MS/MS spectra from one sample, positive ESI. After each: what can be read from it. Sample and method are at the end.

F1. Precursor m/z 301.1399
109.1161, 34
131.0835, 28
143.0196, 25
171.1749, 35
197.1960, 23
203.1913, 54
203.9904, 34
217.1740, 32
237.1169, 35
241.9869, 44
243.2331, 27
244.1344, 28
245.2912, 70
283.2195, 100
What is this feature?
Ion formula probably C16H22NaO4+. A better scan would help confirm this. RT = 28.9 min

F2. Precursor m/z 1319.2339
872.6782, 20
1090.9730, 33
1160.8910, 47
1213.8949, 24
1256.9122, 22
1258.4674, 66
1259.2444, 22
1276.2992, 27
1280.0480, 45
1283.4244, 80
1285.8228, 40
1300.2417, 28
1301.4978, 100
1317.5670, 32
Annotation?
Ion formula C90H160NO4+; adduct and structure open. Another ion of the same compound would help confirm this. RT = 29.0 min

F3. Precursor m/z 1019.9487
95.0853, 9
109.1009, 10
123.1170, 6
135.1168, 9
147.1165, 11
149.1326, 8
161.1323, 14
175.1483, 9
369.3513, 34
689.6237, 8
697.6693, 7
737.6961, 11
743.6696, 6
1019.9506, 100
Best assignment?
Likely formula C72H122O2 ([M+H]+, ion C72H123O2+). A better scan would help confirm this. (p = 0.71). RT = 29.0 min.
Candidates for C72H122O2 [M+H]+, with the chance of each: CC(C)CCCC(C)C1CCC2C3CC=C4CC(CCCCCCCCC=CCCCCCCCC(=O)OC5CCC6(C)C(=CCC7C6CCC6(C)C(C(C)CCCC(C)C)CCC76)C5)CCC4(C)C3CCC12C, p=0.25; other, p=0.75
Annotated peaks: 95.0853 C7H11+; 109.1009 C8H13+; 123.1170 C9H15+; 135.1168 C10H15+; 147.1165 C11H15+; 149.1326 C11H17+; 161.1323 C12H17+; 175.1483 C13H19+; 369.3513 C27H45+; 689.6237 C48H81O2+; 737.6961 C54H89+; 743.6696 C52H87O2+; 1019.9506 precursor

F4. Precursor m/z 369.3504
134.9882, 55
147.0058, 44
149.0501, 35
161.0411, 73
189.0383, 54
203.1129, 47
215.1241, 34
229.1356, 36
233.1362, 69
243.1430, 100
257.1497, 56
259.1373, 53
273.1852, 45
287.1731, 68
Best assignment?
Ion formula C27H45+; adduct and structure open. A better scan would help confirm this. Some main peaks are unassigned, so the spectrum may be mixed. RT = 29.0 min

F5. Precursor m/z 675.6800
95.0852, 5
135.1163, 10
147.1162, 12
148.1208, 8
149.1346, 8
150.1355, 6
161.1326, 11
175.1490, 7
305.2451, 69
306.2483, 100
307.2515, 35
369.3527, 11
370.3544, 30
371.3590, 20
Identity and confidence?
Fragments with one fitting formula: 161.1326 C12H17+, 147.1162 C11H15+, 135.1163 C10H15+, 95.0852 C7H11+. RT = 29.1 min

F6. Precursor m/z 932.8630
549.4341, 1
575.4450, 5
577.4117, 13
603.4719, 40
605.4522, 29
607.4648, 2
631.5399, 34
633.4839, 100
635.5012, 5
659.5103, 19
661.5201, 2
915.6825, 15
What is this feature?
Ion formula C59H114NO6+; adduct and structure open. A better scan would help confirm this. Some main peaks are unassigned, so the spectrum may be mixed. RT = 29.2 min

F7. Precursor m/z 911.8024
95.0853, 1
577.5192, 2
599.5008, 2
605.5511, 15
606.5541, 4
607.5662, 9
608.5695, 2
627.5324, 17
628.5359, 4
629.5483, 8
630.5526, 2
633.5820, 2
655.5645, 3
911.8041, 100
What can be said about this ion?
Likely formula C57H108O6 ([M+Na]+, ion C57H108NaO6+). Likely class: Glycerolipids. (p = 0.87). RT = 29.2 min.
Annotated peaks: 95.0853 C7H11+; 577.5192 C37H69O4+; 599.5008 C37H68NaO4+; 605.5511 C39H73O4+; 607.5662 C39H75O4+; 627.5324 C39H72NaO4+; 633.5820 C41H77O4+; 655.5645 C41H76NaO4+; 911.8041 precursor

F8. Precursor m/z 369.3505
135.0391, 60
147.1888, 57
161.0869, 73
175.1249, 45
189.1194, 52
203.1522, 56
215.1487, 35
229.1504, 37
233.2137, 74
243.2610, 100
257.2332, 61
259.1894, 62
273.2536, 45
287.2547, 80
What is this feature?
Ion formula probably C27H45+. A better scan would help confirm this. Some main peaks are unassigned, so the spectrum may be mixed. RT = 29.2 min

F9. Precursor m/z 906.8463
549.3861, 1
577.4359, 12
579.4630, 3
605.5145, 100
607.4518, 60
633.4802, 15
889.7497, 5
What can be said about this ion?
Ion formula C57H112NO6+; adduct and structure open. A better scan would help confirm this. Some main peaks are unassigned, so the spectrum may be mixed. RT = 29.3 min

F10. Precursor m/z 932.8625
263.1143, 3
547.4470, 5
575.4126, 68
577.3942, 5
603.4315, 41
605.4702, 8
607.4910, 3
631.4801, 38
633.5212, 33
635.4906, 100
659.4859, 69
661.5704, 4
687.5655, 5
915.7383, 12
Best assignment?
Ion formula probably C59H114NO6+. Some main peaks are unassigned, so the spectrum may be mixed. RT = 29.3 min

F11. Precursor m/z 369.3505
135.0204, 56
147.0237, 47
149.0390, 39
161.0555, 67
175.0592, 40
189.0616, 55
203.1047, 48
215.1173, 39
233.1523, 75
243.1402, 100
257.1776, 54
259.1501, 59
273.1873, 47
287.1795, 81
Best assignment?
Ion formula C27H45+; adduct and structure open. A better scan would help confirm this. Some main peaks are unassigned, so the spectrum may be mixed. RT = 29.4 min

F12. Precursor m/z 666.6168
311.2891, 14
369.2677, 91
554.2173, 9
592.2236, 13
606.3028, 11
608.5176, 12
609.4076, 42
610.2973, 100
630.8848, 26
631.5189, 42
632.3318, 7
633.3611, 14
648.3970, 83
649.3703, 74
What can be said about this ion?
Ion formula probably C45H80NO2+. A better scan would help confirm this. Some main peaks are unassigned, so the spectrum may be mixed. RT = 29.4 min

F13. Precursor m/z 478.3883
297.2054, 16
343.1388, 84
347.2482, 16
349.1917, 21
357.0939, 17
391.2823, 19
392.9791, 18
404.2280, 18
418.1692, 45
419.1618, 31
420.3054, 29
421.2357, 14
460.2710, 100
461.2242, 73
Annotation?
Ion formula probably C29H52NO4+. Some main peaks are unassigned, so the spectrum may be mixed. RT = 29.5 min

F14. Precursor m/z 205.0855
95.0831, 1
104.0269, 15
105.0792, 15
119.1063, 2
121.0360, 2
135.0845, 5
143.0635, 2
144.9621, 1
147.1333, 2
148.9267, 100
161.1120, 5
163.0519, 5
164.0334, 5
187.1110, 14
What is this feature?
Ion formula probably C12H13O3+. A better scan would help confirm this. Some main peaks are unassigned, so the spectrum may be mixed. RT = 29.5 min

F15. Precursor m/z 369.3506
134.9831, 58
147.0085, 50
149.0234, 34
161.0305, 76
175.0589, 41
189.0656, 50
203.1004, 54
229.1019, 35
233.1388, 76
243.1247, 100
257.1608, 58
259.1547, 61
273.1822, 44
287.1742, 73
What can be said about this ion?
Ion formula C27H45+; adduct and structure open. A better scan would help confirm this. Some main peaks are unassigned, so the spectrum may be mixed. RT = 29.6 min

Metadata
Organism: Homo sapiens
Instrument: LTQ Velos ETD
Method: LC-MS/MS lipidomics positive mode
Material: blood plasma
Clinical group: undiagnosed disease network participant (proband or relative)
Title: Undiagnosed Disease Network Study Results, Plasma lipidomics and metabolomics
